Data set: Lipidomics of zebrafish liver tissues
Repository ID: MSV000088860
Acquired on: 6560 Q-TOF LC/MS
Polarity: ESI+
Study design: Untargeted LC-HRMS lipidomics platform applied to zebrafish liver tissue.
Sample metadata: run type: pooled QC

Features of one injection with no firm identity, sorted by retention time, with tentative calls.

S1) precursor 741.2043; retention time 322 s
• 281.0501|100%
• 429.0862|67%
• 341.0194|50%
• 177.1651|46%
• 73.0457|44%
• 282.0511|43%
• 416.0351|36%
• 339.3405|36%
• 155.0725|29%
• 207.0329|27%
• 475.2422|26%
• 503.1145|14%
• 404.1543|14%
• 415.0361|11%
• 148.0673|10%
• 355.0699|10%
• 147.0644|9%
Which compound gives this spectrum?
Reads as siloxane background ion. A better scan would help confirm this.

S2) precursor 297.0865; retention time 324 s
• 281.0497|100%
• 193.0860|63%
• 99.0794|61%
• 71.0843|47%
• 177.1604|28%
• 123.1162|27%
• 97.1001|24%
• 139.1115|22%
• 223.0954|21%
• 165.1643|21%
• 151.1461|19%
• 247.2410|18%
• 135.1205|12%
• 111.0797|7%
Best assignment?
Reads as siloxane background ion. A better scan would help confirm this.

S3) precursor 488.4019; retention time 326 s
• 327.2538|100% <C19H35O4+>
• 127.1120|22% <C8H15O+>
• 109.1011|13% <C8H13+>
• 328.2563|8%
Identity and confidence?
Ion formula probably C27H54NO6+.

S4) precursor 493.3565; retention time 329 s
• 493.3509|100% <precursor>
• 327.2527|60% <C19H35O4+>
• 349.2339|50% <C19H34NaO4+>
• 127.1111|25% <C8H15O+>
• 209.0613|19%
• 109.0997|18%
• 328.2578|15%
• 195.0477|8%
• 437.2726|8%
• 128.1127|7%
• 350.2328|6%
• 104.9990|6%
• 245.1322|6%
• 225.1066|5%
• 151.0180|4%
• 67.0545|4% <C5H7+>
• 328.0556|3%
• 192.0764|3%
• 197.0613|3%
• 191.1438|3% <C13H19O+>
• 377.2603|2%
What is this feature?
Ion formula probably C27H50NaO6+.

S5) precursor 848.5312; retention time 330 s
• 848.5190|100% <precursor>
• 789.4449|41% <C45H67NaO8P+ (loss of C3H9N)>
• 665.4576|39%
• 184.0741|12%
• 86.0965|11% <C5H12N+>
• 790.4519|10% <C45H68NaO8P+•>
• 830.5663|7%
• 173.1331|6% <C13H17+>
• 666.4532|5%
• 146.9813|5% <C2H5NaO4P+>
• 372.2595|3%
• 158.9143|3%
• 146.0278|2%
• 643.4793|2% <C38H69NaO4P+>
• 104.1051|2%
• 644.4736|1%
• 498.2932|1%
• 477.0018|1%
Best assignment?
Likely the lipid PC 40:10 (C48H76NO8P, [M+Na]+).

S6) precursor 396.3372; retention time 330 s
• 239.1490|100% <C10H23O6+>
• 379.3068|48% <C20H43O6+ (loss of NH3)>
• 133.0861|47% <C6H13O3+>
• 89.0586|44% <C4H9O2+>
• 177.1107|29%
• 71.0854|10% <C5H11+>
• 90.0634|9%
• 249.1475|8%
• 323.2092|7%
• 229.0801|6%
• 117.0907|5% <C6H13O2+>
• 298.2502|5%
What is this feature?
Tentatively 2-[2-[2-[2-(2-decoxyethoxy)ethoxy]ethoxy]ethoxy]ethanol, CCCCCCCCCCOCCOCCOCCOCCOCCO or a related isomer (C20H42O6, [M+NH4]+). Likely class: Organooxygen compounds.
Possible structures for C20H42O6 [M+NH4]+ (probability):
2-[2-[2-[2-(2-decoxyethoxy)ethoxy]ethoxy]ethoxy]ethanol, CCCCCCCCCCOCCOCCOCCOCCOCCO 34%
CCCCC(C)CCCCOCCOCCOCCOCCOCCO 6%
CCCCCC(CCC)COCCOCCOCCOCCOCCO 4%
none of these 56%

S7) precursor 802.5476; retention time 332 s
• 802.5391|100% <precursor>
• 184.0732|32% <C5H15NO4P+>
Best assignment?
Ion formula probably C46H77NO8P+. Likely class: Glycerophospholipids.

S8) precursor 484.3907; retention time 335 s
• 327.1999|100% <C14H31O8+>
• 89.0602|97% <C4H9O2+>
• 484.3844|77% <precursor>
• 227.0819|53%
• 133.0852|37% <C6H13O3+>
• 467.3566|26% <C24H51O8+ (loss of NH3)>
• 359.1413|23%
• 283.1748|14% <C12H27O7+>
• 177.1135|14% <C11H15NO+•>
• 228.0856|13%
• 107.0464|9%
• 328.1974|8% <C13H30NO8+>
• 468.3483|8%
• 131.0657|8%
• 221.1435|7%
• 435.1944|7%
What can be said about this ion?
Tentatively CCCCCCCCCCOCCOCCOCCOCCOCCOCCOCCO or a related isomer (C24H50O8, [M+NH4]+).
Possible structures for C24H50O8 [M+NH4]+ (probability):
CCCCCCCCCCOCCOCCOCCOCCOCCOCCOCCO 28%
CCCCCC(CCC)COCCOCCOCCOCCOCCOCCOCCO 6%
CC(C)CCCCCCCOCCOCCOCCOCCOCCOCCOCCO 3%
none of these 63%

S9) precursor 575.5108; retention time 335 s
• 575.5046|100% <precursor>
• 95.0863|33% <C7H11+>
• 81.0707|33% <C6H9+>
• 67.0541|15% <C5H7+>
• 109.1010|15% <C8H13+>
• 380.3069|15%
• 147.1167|14% <C11H15+>
• 135.1169|14% <C10H15+>
• 447.2578|13%
• 515.4897|13%
• 265.2505|12%
• 93.0706|11% <C7H9+>
• 83.0853|11% <C6H11+>
• 186.9955|9%
• 91.0557|9%
• 204.1889|8%
• 533.3392|8%
• 121.0992|7%
• 322.2824|7%
• 237.2228|6%
• 179.1422|5% <C12H19O+>
• 278.1914|5%
• 297.9605|5%
• 309.2137|4%
• 85.1020|4% <C6H13+>
• 107.0859|4% <C8H11+>
• 515.1452|4%
• 305.2149|4%
What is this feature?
Ion formula probably C37H67O4+. A better scan would help confirm this.

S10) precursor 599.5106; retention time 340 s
• 599.5023|100% <precursor>
• 313.2747|37% <C19H37O3+>
• 81.0705|18% <C6H9+>
• 415.2479|13%
• 91.0537|12% <C7H7+>
• 117.0699|9% <C9H9+>
• 341.3041|8% <C21H41O3+>
• 76.0755|7%
• 185.1316|6% <C14H17+>
• 95.0829|6%
• 217.1398|5%
• 89.0607|5%
• 161.1289|5%
• 470.3865|4%
• 221.1440|4%
• 393.3741|4% <C26H49O2+>
• 369.0846|4%
• 567.0148|4%
• 496.2101|4%
• 287.0079|4%
• 525.4226|4%
• 327.2514|3% <C19H35O4+>
• 469.3778|3%
Identity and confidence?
Ion formula probably C39H67O4+. A better scan would help confirm this.

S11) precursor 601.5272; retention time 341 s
• 601.5211|100% <precursor>
• 95.0848|26% <C7H11+>
• 81.0693|24% <C6H9+>
• 135.1171|18% <C10H15+>
• 93.0706|13% <C7H9+>
• 168.1074|11%
• 123.1166|10% <C9H15+>
• 151.1470|10% <C11H19+>
• 111.1174|10% <C8H15+>
• 147.1174|10% <C11H15+>
• 97.1005|9% <C7H13+>
• 109.1027|8%
• 121.1000|7% <C9H13+>
• 139.1096|7%
• 201.1609|6%
• 275.2346|6%
• 83.0853|6% <C6H11+>
• 69.0702|6% <C5H9+>
• 205.1947|6% <C15H25+>
• 159.1207|5%
• 265.2523|5% <C18H33O+>
• 213.1607|4%
• 85.1007|4% <C6H13+>
• 267.1992|4%
• 107.0847|4% <C8H11+>
• 71.0858|4% <C5H11+>
• 171.1153|4%
• 119.0841|4%
Annotation?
Ion formula probably C39H69O4+. A better scan would help confirm this.

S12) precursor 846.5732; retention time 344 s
• 184.0740|100% <C5H15NO4P+>
• 846.5636|42% <precursor>
• 661.5203|4%
• 787.4840|4%
• 86.0958|4%
• 104.1054|3%
• 817.4940|3%
What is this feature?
Likely the lipid PC 40:8;O (C48H80NO9P, [M+H]+).

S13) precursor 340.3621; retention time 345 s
• 88.0756|100% <C4H10NO+>
• 95.0855|42% <C7H11+>
• 69.0685|36%
• 130.1224|22% <C7H16NO+>
• 102.0890|17%
• 74.0607|13% <C3H8NO+>
• 144.1388|9% <C8H18NO+>
• 128.1138|8%
• 86.0582|7%
Identity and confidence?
Ion C22H46NO+, likely [M+H]+ of C22H45NO; structure open. A better scan would help confirm this.
Possible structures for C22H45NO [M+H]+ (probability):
Docosanamide, CCCCCCCCCCCCCCCCCCCCCC(N)=O 28%
none of these 72%

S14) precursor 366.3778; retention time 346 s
• 366.3738|100% <precursor>
• 349.3471|23% <C24H45O+ (loss of NH3)>
• 69.0698|22% <C5H9+>
• 109.1021|21% <C8H13+>
• 81.0710|18%
• 331.3350|16% <C24H43+ (loss of H2O + NH3)>
• 83.0842|15%
• 97.1010|13% <C7H13+>
• 233.2239|11%
• 179.1785|10% <C13H23+>
• 307.2963|9%
• 240.2309|9% <C15H30NO+>
• 184.1682|8% <C11H22NO+>
• 111.0806|8% <C7H11O+>
• 324.3236|7% <C21H42NO+ (loss of C3H6)>
• 111.1162|7% <C8H15+>
• 151.1491|6%
• 209.1893|6% <C14H25O+>
• 195.1744|6% <C13H23O+>
• 167.0543|6%
• 167.1459|5%
• 350.3491|4%
• 95.0870|3%
What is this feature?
A weak lead: FA 24:1 amide, C24H47NO, [M+H]+.

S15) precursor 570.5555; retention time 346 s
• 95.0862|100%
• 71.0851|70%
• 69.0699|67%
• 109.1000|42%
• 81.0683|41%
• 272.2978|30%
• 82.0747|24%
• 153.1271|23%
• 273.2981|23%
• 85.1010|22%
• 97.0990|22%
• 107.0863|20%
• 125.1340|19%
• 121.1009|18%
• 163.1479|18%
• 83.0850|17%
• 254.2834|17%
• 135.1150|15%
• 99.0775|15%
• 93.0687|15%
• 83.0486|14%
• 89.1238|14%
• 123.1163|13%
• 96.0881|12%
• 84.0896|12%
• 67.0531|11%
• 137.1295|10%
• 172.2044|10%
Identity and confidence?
Small ions: 163.1479 C12H19+, 123.1163 C9H15+, 121.1009 C9H13+, 107.0863 C8H11+, 95.0862 C7H11+, 85.1010 C6H13+, 83.0850 C6H11+, 71.0851 C5H11+, 69.0699 C5H9+. Formula: undetermined. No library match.

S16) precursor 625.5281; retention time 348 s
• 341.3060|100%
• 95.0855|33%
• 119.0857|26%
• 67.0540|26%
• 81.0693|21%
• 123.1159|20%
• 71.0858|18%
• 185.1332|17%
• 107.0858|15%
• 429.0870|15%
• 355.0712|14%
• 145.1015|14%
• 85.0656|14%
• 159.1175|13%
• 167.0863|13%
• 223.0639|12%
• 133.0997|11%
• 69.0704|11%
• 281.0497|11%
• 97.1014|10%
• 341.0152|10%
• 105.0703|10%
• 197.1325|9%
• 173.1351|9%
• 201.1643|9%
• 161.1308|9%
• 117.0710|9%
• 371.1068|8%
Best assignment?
Small ions: 159.1175 C12H15+, 145.1015 C11H13+, 123.1159 C9H15+, 119.0857 C9H11+, 107.0858 C8H11+, 105.0703 C8H9+, 97.1014 C7H13+, 95.0855 C7H11+, 85.0656 C5H9O+, 81.0693 C6H9+, 71.0858 C5H11+, 69.0704 C5H9+, 67.0540 C5H7+. Formula: undetermined. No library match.

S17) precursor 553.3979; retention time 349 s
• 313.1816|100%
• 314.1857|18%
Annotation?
Ion C30H58NaO5S+, likely [M+Na]+ of C30H58O5S; structure open.
Possible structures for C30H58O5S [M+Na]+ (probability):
Didodecyl 3,3'-sulphinylbispropionate, CCCCCCCCCCCCOC(=O)CC[S+]([O-])CCC(=O)OCCCCCCCCCCCC 37%
none of these 63%

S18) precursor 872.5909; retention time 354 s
• 184.0730|100% <C5H15NO4P+>
• 872.5789|55% <precursor>
Which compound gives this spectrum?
Ion C50H83NO9P+, likely [M+H]+ of C50H82NO9P; structure open. A better scan would help confirm this.

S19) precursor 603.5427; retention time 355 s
• 603.5361|100% <precursor>
• 97.1019|21% <C7H13+>
• 123.1174|20% <C9H15+>
• 109.1014|18% <C8H13+>
• 95.0855|17% <C7H11+>
• 67.0542|15% <C5H7+>
• 69.0716|10%
• 83.0858|9% <C6H11+>
• 172.1200|7%
• 111.1167|7% <C8H15+>
• 187.1458|6%
• 167.1436|5% <C11H19O+>
• 151.1483|5% <C11H19+>
• 133.0995|4%
• 213.1642|4% <C16H21+>
• 155.0123|4%
• 81.0679|4%
• 265.2514|4% <C18H33O+>
• 217.1942|4% <C16H25+>
• 107.0830|4%
• 112.1233|3%
• 159.1164|3% <C12H15+>
• 525.8994|3%
• 147.1164|3% <C11H15+>
• 69.0325|3% <C4H5O+>
• 191.1815|3%
• 149.1333|3% <C11H17+>
• 247.2417|3% <C18H31+>
Identity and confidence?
Ion formula probably C39H71O4+. A better scan would help confirm this.
